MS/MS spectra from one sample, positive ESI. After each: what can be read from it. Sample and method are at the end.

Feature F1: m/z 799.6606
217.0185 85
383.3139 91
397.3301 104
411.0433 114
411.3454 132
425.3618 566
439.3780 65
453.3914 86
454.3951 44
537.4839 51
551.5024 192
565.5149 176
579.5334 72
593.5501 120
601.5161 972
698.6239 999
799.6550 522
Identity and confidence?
Tentative composition C50H88NO6+. The selected precursor is its M+1 isotope peak. Elutes at 557 s.

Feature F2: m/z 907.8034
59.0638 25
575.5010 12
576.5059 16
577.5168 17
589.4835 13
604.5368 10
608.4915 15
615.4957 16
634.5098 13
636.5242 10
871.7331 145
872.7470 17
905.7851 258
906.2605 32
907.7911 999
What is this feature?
Tentative composition C55H107N2O7+. This ion alone may not settle the call. Elutes at 562 s.

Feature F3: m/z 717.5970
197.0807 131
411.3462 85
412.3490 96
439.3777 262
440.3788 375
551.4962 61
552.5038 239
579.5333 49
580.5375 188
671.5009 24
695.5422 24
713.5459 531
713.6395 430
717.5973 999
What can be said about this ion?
Ion formula C43H82NaO6+; adduct and structure open. This ion alone may not settle the call. Elutes at 567 s.

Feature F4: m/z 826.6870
147.1169 32 C11H15+
149.1322 40 C11H17+
161.1324 32 C12H17+
163.1480 30 C12H19+
169.0856 30 C9H13O3+
175.1485 29 C13H19+
181.0863 41 C10H13O3+
189.1634 31 C14H21+
197.0805 627 C10H13O4+
219.1003 33 C13H15O3+
231.1020 41 C14H15O3+
235.0961 39 C13H15O4+
237.1121 75 C13H17O4+
251.1298 31
263.1275 31 C15H19O4+
481.4218 62
505.4224 37 C32H57O4+
507.4408 30 C32H59O4+
521.4528 32
561.4811 36
601.5212 32 C39H69O4+
744.6132 61 C46H82NO6+
763.6008 30
777.6165 59
795.6281 182
809.6612 43 C52H89O6+
812.6524 54
826.6875 999 C52H92NO6+ precursor
Which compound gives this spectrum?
Tentative composition C52H92NO6+. Elutes at 568 s.

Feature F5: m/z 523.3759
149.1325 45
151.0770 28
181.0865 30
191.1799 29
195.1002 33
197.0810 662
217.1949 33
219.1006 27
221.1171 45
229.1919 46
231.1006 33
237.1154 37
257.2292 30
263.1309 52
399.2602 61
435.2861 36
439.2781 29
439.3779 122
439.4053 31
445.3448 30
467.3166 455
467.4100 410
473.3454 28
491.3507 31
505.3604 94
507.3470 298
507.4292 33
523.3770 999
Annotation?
Losses from the precursor: C4H8 to 467.3166. Low-mass fragments fit 149.1325 C11H17+. Elutes at 569 s.

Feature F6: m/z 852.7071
285.2411 27 C17H33O3+
311.2547 53
337.2745 34 C21H37O3+
507.4380 107 C32H59O4+
519.4394 387 C33H59O4+
521.4559 329 C33H61O4+
531.4395 28 C34H59O4+
541.4221 40 C35H57O4+
543.4374 183 C35H59O4+
545.4542 32 C35H61O4+
547.4704 103 C35H63O4+
549.4868 28 C35H65O4+
551.5000 30 C35H67O4+
567.4365 119
569.4545 130 C37H61O4+
573.4860 170 C37H65O4+
575.5006 169 C37H67O4+
578.5191 27
579.4951 55 C36H67O5+
595.4687 107 C39H63O4+
597.4861 74 C39H65O4+
599.5038 72 C39H67O4+
601.5164 57 C39H69O4+
623.4995 108 C41H67O4+
625.5162 33 C41H69O4+
823.6764 85 C53H91O6+
840.7031 406
852.7056 999 C54H94NO6+ precursor
What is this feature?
Tentative composition C54H94NO6+. A better scan would help confirm this. Elutes at 574 s.

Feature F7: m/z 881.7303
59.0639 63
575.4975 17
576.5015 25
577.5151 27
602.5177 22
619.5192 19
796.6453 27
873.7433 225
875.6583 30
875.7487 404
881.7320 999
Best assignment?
Ion formula C55H97N2O6+; adduct and structure open. This ion alone may not settle the call. Elutes at 575 s.

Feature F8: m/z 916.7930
279.2317 40 C18H31O2+
337.2736 76 C21H37O3+
571.4702 455 C37H63O4+
577.5181 415 C37H69O4+
579.5290 41
595.4697 363
597.4855 582
599.5004 113 C39H67O4+
601.5165 238 C39H69O4+
603.5328 999 C39H71O4+
605.5463 107 C39H73O4+
615.4963 501 C39H67O5+
617.5118 946 C39H69O5+
619.5249 423
621.4866 290
623.5010 132
643.5273 58 C41H71O5+
645.4847 113
859.7745 52 C55H103O6+
881.7551 135 C57H101O6+
894.7609 182
899.7584 678
913.8372 63
Best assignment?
Tentative composition C57H106NO7+. Elutes at 575 s.

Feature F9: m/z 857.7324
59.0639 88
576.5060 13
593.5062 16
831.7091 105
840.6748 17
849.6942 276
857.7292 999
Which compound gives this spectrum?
Tentative composition C53H97N2O6+. This ion alone may not settle the call. Elutes at 577 s.

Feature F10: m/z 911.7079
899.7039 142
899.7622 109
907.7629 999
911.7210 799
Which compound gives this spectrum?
Ion formula C55H100KO7+; adduct and structure open. This ion alone may not settle the call. Much of the strong signal is not assigned to this ion. Elutes at 580 s.

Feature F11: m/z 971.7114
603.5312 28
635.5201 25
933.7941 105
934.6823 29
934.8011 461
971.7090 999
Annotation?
Tentative composition C63H96NaO6+. This ion alone may not settle the call. Elutes at 580 s.

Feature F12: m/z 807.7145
59.0640 155
184.0731 25
505.4247 29 C32H57O4+
507.4380 109
509.4550 45 C32H61O4+
519.4419 20 C33H59O4+
521.4520 25 C28H61N2O6+
531.4399 66
533.4523 112 C29H61N2O6+
535.4680 23 C29H63N2O6+
545.4549 56 C30H61N2O6+
547.4689 122
549.4880 29 C35H65O4+
559.4673 76 C31H63N2O6+
561.4856 49
573.4841 43 C32H65N2O6+
575.5049 61 C37H67O4+
577.5129 23 C32H69N2O6+
587.4999 16 C33H67N2O6+
787.6807 28
804.5556 16
804.7060 384
807.7144 999 C49H95N2O6+ precursor
Annotation?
Tentative composition C49H95N2O6+. This ion alone may not settle the call. Elutes at 584 s.

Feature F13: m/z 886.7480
551.5014 132 C35H67O4+
571.4698 158 C37H63O4+
573.4850 150 C37H65O4+
575.5005 334 C37H67O4+
577.5159 200 C37H69O4+
597.4871 117 C39H65O4+
599.4999 107 C39H67O4+
603.5308 40 C39H71O4+
627.5288 55
851.7089 43 C55H95O6+
869.7169 131
883.6595 72
883.7429 999
Annotation?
Ion formula C55H100NO7+; adduct and structure open. Class: Glycerolipids. Elutes at 585 s.

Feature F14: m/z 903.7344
263.2369 40 C18H31O+
337.2725 63
547.4677 107 C33H64NaO4+
573.4795 97
595.4705 149
597.4845 999
599.5000 709
601.5154 145
623.4987 147 C39H68NaO4+
877.7218 143 C55H98NaO6+
894.7532 69
903.7377 536 C57H100NaO6+ precursor
What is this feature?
Tentative composition C57H100NaO6+. Elutes at 590 s.

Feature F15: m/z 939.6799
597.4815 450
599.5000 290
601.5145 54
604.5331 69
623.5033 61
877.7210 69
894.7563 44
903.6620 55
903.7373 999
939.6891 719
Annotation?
Ion formula C59H96KO6+; adduct and structure open. This ion alone may not settle the call. Elutes at 590 s.

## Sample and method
Species: Rattus norvegicus
Preparation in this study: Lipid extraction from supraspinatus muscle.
Health: rotator cuff tear
Setting: right shoulder
Time: 60 days after surgery
Material: supraspinatus muscle
Project: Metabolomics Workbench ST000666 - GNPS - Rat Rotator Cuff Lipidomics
Keywords: Metabolomics Workbench, ST000666, MS analysis
MassIVE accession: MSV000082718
